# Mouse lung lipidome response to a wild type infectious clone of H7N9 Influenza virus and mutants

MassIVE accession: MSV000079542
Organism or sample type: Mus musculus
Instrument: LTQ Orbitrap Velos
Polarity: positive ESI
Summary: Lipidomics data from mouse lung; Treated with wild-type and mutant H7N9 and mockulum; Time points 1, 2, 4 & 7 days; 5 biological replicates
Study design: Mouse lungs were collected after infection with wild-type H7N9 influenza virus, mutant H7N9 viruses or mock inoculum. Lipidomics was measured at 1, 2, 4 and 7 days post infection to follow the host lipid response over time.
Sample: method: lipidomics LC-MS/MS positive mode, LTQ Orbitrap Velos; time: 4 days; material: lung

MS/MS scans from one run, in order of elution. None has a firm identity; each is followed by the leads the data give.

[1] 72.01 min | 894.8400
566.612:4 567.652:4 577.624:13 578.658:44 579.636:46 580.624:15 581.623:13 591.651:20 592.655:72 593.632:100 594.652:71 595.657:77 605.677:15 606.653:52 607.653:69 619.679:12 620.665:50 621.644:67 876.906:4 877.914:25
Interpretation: Tentative composition C56H110NO6+. The selected precursor is its M+2 isotope peak.

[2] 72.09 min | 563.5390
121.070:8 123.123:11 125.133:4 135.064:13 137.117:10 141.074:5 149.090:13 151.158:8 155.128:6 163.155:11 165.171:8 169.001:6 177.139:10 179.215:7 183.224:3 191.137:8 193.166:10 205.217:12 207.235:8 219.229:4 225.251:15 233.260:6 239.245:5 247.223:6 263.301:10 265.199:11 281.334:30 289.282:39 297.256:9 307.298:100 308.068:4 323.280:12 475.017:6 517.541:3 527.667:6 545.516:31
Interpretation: Tentative composition C37H71O3+. Some main peaks are unassigned, so the spectrum may be mixed.

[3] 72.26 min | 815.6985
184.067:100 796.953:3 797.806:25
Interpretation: Tentative composition C47H96N2O6P+. Some main peaks are unassigned, so the spectrum may be mixed.

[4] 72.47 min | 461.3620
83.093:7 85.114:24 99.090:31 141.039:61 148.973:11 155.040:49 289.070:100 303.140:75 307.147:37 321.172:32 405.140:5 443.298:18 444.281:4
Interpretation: Tentative composition C29H49O4+. This spectrum alone may not be enough to confirm it. Some main peaks are unassigned, so the spectrum may be mixed.

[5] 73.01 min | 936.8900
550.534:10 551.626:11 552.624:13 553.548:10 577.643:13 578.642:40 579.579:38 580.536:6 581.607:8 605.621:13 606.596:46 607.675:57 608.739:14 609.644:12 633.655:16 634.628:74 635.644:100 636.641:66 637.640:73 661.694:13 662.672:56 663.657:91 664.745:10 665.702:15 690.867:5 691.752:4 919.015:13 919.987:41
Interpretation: Tentative composition C59H116NO6+. The selected precursor is its M+2 isotope peak.

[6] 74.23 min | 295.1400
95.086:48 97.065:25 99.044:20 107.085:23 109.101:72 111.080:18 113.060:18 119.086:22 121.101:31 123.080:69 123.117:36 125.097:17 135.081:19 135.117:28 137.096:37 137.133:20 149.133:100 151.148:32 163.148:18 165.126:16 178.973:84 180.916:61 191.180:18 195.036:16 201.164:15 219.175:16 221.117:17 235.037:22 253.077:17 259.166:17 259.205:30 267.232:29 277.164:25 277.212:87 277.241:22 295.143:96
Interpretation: By mass alone: 163.148 C12H19+, 149.133 C11H17+, 137.096 C9H13O+, 125.097 C8H13O+, 123.117 C9H15+, 123.080 C8H11O+, 121.101 C9H13+, 119.086 C9H11+, 113.060 C6H9O2+, 111.080 C7H11O+, 109.101 C8H13+, 107.085 C8H11+, 99.044 C5H7O2+, 97.065 C6H9O+, 95.086 C7H11+.

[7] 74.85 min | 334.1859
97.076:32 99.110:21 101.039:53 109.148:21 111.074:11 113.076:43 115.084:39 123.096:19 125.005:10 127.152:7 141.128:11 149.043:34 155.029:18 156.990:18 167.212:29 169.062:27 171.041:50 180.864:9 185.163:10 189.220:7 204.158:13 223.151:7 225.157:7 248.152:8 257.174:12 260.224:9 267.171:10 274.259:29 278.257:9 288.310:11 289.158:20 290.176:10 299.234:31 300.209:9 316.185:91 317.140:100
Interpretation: By mass alone: 141.128 C9H17O+, 97.076 C5H9N2+.

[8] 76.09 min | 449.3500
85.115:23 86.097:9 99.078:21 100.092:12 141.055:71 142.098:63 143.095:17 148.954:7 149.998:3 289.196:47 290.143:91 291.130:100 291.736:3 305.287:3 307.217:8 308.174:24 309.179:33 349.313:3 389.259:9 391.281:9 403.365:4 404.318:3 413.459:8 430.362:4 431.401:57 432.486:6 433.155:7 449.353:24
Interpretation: By mass alone: 142.098 C6H12N3O+, 141.055 C7H9O3+.

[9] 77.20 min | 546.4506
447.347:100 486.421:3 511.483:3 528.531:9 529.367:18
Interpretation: Tentative formulas, best first: C34H60NO4+ 0.14.

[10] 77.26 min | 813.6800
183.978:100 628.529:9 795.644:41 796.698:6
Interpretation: Tentative composition C47H94N2O6P+. A better scan would help confirm this.

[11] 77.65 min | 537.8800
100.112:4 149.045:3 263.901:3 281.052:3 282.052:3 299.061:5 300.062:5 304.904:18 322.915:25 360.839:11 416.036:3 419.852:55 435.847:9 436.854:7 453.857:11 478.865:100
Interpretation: Reads as inorganic or metal-containing ion. Estimated probability 0.80.

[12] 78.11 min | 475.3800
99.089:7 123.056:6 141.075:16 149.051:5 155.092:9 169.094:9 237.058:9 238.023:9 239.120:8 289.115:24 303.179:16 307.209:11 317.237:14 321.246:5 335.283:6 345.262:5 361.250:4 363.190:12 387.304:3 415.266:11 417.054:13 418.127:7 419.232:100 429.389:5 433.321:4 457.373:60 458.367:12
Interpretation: By mass alone: 155.092 C6H11N4O+, 123.056 C6H7N2O+.

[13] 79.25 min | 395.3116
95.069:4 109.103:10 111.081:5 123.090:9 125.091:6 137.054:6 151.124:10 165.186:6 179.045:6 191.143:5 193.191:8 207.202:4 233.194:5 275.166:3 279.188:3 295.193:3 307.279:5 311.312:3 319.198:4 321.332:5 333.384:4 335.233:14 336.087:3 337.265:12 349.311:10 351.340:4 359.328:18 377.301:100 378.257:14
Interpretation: Tentative formulas, best first: C19H43N2O6+ 0.19. Mass differences fit H2O to 377.301.

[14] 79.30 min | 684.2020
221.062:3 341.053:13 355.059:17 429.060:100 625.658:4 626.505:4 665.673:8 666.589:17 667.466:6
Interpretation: Reads as siloxane background ion. A better scan would help confirm this. Estimated probability 0.93.

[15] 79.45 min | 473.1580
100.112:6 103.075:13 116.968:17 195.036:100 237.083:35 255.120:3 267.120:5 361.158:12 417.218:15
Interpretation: By mass alone: 103.075 C5H11O2+, 100.112 C6H14N+.

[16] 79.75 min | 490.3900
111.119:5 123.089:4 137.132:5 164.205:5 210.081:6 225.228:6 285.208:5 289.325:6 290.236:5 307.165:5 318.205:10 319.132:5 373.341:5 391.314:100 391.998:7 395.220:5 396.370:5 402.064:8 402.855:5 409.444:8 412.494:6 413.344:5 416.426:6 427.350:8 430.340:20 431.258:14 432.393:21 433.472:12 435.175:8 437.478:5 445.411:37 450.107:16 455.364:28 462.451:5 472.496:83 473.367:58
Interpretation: Tentative composition C30H52NO4+. A better scan would help confirm this.
